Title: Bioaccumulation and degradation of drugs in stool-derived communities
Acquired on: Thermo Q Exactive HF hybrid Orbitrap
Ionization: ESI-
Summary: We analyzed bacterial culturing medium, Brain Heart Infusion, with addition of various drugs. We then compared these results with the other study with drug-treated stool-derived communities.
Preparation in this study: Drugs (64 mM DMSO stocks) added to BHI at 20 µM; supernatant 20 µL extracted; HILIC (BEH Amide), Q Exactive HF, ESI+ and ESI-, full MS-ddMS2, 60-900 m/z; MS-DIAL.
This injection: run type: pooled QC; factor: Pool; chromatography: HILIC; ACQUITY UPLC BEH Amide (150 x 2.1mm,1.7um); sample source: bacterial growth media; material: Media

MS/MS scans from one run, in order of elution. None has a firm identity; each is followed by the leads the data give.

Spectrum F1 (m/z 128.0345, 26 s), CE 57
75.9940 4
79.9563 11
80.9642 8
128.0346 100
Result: Ion formula probably C5H6NO3-.

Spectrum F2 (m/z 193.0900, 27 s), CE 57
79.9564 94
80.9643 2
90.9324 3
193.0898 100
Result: [M-H]- of C8H18O3S; best candidate, uncertain: octane-1-sulfonic acid, CCCCCCCCS(=O)(=O)O. Class: Organic sulfonic acids and derivatives.
Possible structures for C8H18O3S [M-H]- (probability): octane-1-sulfonic acid, CCCCCCCCS(=O)(=O)O (66%) | other (34%)

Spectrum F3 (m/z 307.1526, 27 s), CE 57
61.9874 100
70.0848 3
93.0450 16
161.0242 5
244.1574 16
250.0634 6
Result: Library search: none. No confident formula.

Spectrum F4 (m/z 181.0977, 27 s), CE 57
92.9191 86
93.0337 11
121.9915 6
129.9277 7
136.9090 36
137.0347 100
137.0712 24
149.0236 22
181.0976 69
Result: Ion C9H13N2O2-, likely [M-H]- of C9H14N2O2; structure open.

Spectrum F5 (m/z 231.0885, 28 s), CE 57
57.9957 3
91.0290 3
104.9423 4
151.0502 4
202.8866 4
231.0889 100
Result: Ion formula probably C11H11N4O2-. This scan alone may not settle the call.

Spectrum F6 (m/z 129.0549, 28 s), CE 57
79.9562 28
85.0287 49 C4H5O2- loss of C2H4O
111.0442 61 C6H7O2- loss of H2O
129.0550 100 C6H9O3- (precursor)
Result: Ion C6H9O3-, likely [M-H]- of C6H10O3; structure open.
Possible structures for C6H10O3 [M-H]- (probability): 3-hydroxy-3-methyl-4-oxopentanal, CC(=O)C(C)(O)CC=O (7%) | 2-[(1S)-1-hydroxyethyl]butanedial, CC(O)C(C=O)CC=O (4%) | 2-[(1R)-1-hydroxyethyl]but-2-enoic acid, CC=C(C(=O)O)C(C)O (in silico) (3%) | 5-hydroxy-4-oxohexanal, CC(O)C(=O)CCC=O (3%) | other (83%)

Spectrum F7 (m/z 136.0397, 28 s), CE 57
80.9644 5
89.8864 4
92.0497 100 C6H6N- loss of CO2
94.0291 6 C5H4NO- loss of C2H2O
108.0447 6 C6H6NO- loss of CO
113.9805 4
136.0400 30 C7H6NO2- (precursor)
Result: Ion C7H6NO2-, likely [M-H]- of C7H7NO2; structure open.
Possible structures for C7H7NO2 [M-H]- (probability): 3-Pyridylacetic acid, O=C(O)Cc1cccnc1 (37%) | 2-Pyridylacetic acid, O=C(O)Cc1ccccn1 (8%) | other (55%)

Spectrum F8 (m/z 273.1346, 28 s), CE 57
53.9309 9
57.0333 33 C3H5O-
59.0129 84 C2H3O2-
62.0530 10
112.8867 10
245.0683 11
273.1341 100 C13H21O6- (precursor)
Result: Ion formula probably C13H21O6-.

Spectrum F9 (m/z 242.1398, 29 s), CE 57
79.9561 5
100.0766 3
147.0313 4
162.0554 10 C9H8NO2- loss of C3H12O2
170.1541 9 C10H20NO- loss of C2O3
198.0671 3
198.1040 2
198.1284 4
198.1496 100 C11H20NO2- loss of CO2
242.1394 9 C12H20NO4- (precursor)
Result: Ion formula probably C12H20NO4-.

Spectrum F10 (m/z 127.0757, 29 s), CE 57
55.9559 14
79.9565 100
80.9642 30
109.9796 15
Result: Ion formula probably C7H11O2-. The spectrum may be mixed.

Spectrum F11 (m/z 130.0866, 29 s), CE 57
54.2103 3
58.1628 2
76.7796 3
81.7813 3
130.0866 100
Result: Ion formula probably C6H12NO2-. This scan alone may not settle the call.

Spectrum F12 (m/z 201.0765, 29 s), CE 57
55.0180 4 C3H3O- loss of C6H10O4
57.0336 100 C3H5O- loss of C6H8O4
59.0130 25 C2H3O2- loss of C7H10O3
73.0285 8 C3H5O2- loss of C6H8O3
83.0489 11 C5H7O- loss of C4H6O4
87.0078 8 C3H3O3- loss of C6H10O2
97.0648 18 C6H9O- loss of C3H4O4
99.0443 52 C5H7O2- loss of C4H6O3
127.0393 5 C6H7O3- loss of C3H6O2
129.1106 7
156.1024 10
157.1057 54
201.0764 80 C9H13O5- (precursor)
Result: Ion formula probably C9H13O5-.

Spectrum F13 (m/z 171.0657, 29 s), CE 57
53.0563 6
57.0337 6 C3H5O- loss of C5H6O3
95.0122 6 C5H3O2- loss of C3H8O2
104.9948 8
113.0232 13 C5H5O3- loss of C3H6O
115.1123 5
126.8803 17
127.0756 100 C7H11O2- loss of CO2
Result: Ion formula probably C8H11O4-.

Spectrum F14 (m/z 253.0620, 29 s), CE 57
84.0453 4
135.9142 5
159.8975 4
167.0609 53 C11H7N2- loss of C3H2O3
209.0718 100 C13H9N2O- loss of CO2
253.0639 10
Result: [M-H]- of C14H10N2O3; best candidate, uncertain: 9H-Pyrido(3,4-b)indole-3-carboxylic acid, 1-acetyl-, CC(=O)c1nc(C(=O)O)cc2c1[nH]c1ccccc12. Class: Harmala alkaloids. This scan alone may not settle the call.
Possible structures for C14H10N2O3 [M-H]- (probability): 9H-Pyrido(3,4-b)indole-3-carboxylic acid, 1-acetyl-, CC(=O)c1nc(C(=O)O)cc2c1[nH]c1ccccc12 (59%) | 1-acetylpyrido[3,4-b]indole-1-carboxylic acid, CC(=O)C1(C(=O)O)N=CC=C2C1=Nc1ccccc12 (5%) | 6-acetyl-9H-pyrido[3,4-b]indole-3-carboxylic acid, CC(=O)c1ccc2[nH]c3cnc(C(=O)O)cc3c2c1 (3%) | other (33%)

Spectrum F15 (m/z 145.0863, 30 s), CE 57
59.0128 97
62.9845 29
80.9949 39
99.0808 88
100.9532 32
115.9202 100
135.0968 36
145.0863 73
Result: Ion formula probably C7H13O3-.

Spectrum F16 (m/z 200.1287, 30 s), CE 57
82.0653 2
128.1074 8 C7H14NO- loss of C3H4O2
130.0865 10 C6H12NO2- loss of C4H6O
156.1024 100 C8H14NO2- loss of C2H4O
200.1287 7 C10H18NO3- (precursor)
Result: Ion C10H18NO3-, likely [M-H]- of C10H19NO3; structure open. The spectrum may be mixed.

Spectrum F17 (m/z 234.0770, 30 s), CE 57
86.0240 28 C3H4NO2- loss of C9H8O2
143.1526 5
190.0868 100 C11H12NO2- loss of CO2
196.8245 5
214.0915 5
234.0775 6 C12H12NO4- (precursor)
Result: Ion C12H12NO4-, likely [M-H]- of C12H13NO4; structure open.
Possible structures for C12H13NO4 [M-H]- (probability): CC1(C)CC(=O)c2cc(C(=O)O)c(=O)[nH]c2C1 (5%) | 4-(morpholine-4-carbonyl)benzoic acid, O=C(O)c1ccc(C(=O)N2CCOCC2)cc1 (4%) | CN1CCCC(=O)Oc2ccc(C(=O)O)cc21 (in silico) (3%) | other (88%)

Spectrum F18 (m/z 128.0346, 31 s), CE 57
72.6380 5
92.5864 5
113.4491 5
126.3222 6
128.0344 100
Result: Ion formula probably C5H6NO3-. This scan alone may not settle the call.

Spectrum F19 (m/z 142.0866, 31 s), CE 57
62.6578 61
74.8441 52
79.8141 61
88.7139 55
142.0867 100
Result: Composition C7H12NO2-; not identified further. Possibly formed in the source. Some main peaks are unassigned, so the spectrum may be mixed.

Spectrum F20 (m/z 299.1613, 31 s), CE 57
104.9393 8
116.0709 19 C5H10NO2- loss of C9H13NO3
119.0455 7 C3H7N2O3- loss of C11H16O2
130.0867 13 C6H12NO2- loss of C8H11NO3
168.0663 9 C8H10NO3- loss of C6H13NO2
182.0818 17 C9H12NO3- loss of C5H11NO2
186.1467 7
220.0241 7
228.2773 7
299.1613 100 C14H23N2O5- (precursor)
Result: Ion C14H23N2O5-, likely [M-H]- of C14H24N2O5; structure open. Class: Carboxylic acids and derivatives. This scan alone may not settle the call.

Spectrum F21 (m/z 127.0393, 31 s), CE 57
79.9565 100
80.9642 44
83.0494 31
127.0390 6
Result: Reads as inorganic or metal-containing ion.

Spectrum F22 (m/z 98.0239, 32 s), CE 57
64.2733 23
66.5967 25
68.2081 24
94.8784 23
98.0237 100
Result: Ion formula probably C4H4NO2-. This ion alone may not settle the call.

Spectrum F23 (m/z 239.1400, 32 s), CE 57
63.0238 12 C5H3- loss of C7H16N2O3
111.9954 12
195.1501 53 C11H19N2O- loss of CO2
239.1408 100 C12H19N2O3- (precursor)
Result: Ion formula probably C12H19N2O3-. This scan alone may not settle the call.

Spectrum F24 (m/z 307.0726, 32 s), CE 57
137.9743 4
165.0452 11
167.0608 8 C11H7N2- loss of C6H4O4
191.0611 16 C13H7N2- loss of C4H4O4
193.0763 4 C13H9N2- loss of C4H2O4
199.7805 5
204.0685 10
205.0767 60 C14H9N2- loss of C3H2O4
217.0761 4 C15H9N2- loss of C2H2O4
233.0718 85 C15H9N2O- loss of C2H2O3
263.0828 83 C16H11N2O2- loss of CO2
307.0725 100 C17H11N2O4- (precursor)
Result: [M-H]- of C17H12N2O4, probably Flazin, O=C(O)c1cc2c([nH]c3ccccc32)c(-c2ccc(CO)o2)n1. Class: Harmala alkaloids.
Possible structures for C17H12N2O4 [M-H]- (probability): Flazin, O=C(O)c1cc2c([nH]c3ccccc32)c(-c2ccc(CO)o2)n1 (75%) | other (25%)

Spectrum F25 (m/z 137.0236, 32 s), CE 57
65.0386 4
93.0337 100 C6H5O- loss of CO2
137.0236 20 C7H5O3- (precursor)
Result: [M-H]- of C7H6O3; best candidate, uncertain: Salicylic acid, O=C(O)c1ccccc1O.
Possible structures for C7H6O3 [M-H]- (probability): Salicylic acid, O=C(O)c1ccccc1O (54%) | 4-Hydroxybenzoic acid, O=C(O)c1ccc(O)cc1 (13%) | 5-oxocyclohexa-1,3-diene-1-carboxylic acid, O=C1C=CC=C(C(=O)O)C1 (4%) | other (29%)

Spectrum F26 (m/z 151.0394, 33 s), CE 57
106.0413 2
107.0494 100 C7H7O- loss of CO2
107.0717 2
151.0394 4 C8H7O3- (precursor)
Result: Ion C8H7O3-, likely [M-H]- of C8H8O3; structure open. Class: Benzene and substituted derivatives.
Possible structures for C8H8O3 [M-H]- (probability): 2-Hydroxyphenylacetic acid, O=C(O)Cc1ccccc1O (28%) | 4-hydroxy-3-methylbenzoic acid, Cc1cc(C(=O)O)ccc1O (8%) | 3-Methylsalicylic acid, Cc1cccc(C(=O)O)c1O (7%) | 6-Methylsalicylic acid, Cc1cccc(O)c1C(=O)O (6%) | 5-Methylsalicylic acid, Cc1ccc(O)c(C(=O)O)c1 (4%) | other (47%)

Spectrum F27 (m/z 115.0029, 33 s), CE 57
71.0129 100 C3H3O2- loss of CO2
115.0028 9 C4H3O4- (precursor)
Result: Composition C4H3O4-; not identified further. This scan alone may not settle the call.

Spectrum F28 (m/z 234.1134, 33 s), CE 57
72.0082 4
86.0238 28 C3H4NO2- loss of C10H12O
86.0603 15 C4H8NO- (piece *NC(=O)CCC)
91.0545 6 C7H7- (piece *Cc1ccccc1)
98.0602 10 C5H8NO- loss of C8H8O2
117.9188 3
147.0441 22 C9H7O2- (piece *C(Cc1ccccc1)C(=O)O)
149.8089 3
164.0711 57 C9H10NO2- (piece *NC(Cc1ccccc1)C(=O)O)
190.0869 100 C11H12NO2- loss of C2H4O
234.1137 86 C13H16NO3- (precursor)
Result: [M-H]- of C13H17NO3, probably Phe-C4:0, CCCC(=O)NC(Cc1ccccc1)C(=O)O. Class: Carboxylic acids and derivatives. The spectrum may be mixed.
Possible structures for C13H17NO3 [M-H]- (probability): Phe-C4:0, CCCC(=O)NC(Cc1ccccc1)C(=O)O (78%) | 2-(2-methylpropanoylamino)-3-phenylpropanoic acid, CC(C)C(=O)NC(Cc1ccccc1)C(=O)O (10%) | other (12%)

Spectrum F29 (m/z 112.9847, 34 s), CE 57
68.9948 100 CF3- loss of CO2
112.9847 4 C2F3O2- (precursor)
Result: [M-H]- of C2HF3O2, probably Trifluoroacetic acid, O=C(O)C(F)(F)F. This scan alone may not settle the call.
Possible structures for C2HF3O2 [M-H]- (probability): Trifluoroacetic acid, O=C(O)C(F)(F)F (78%) | other (22%)
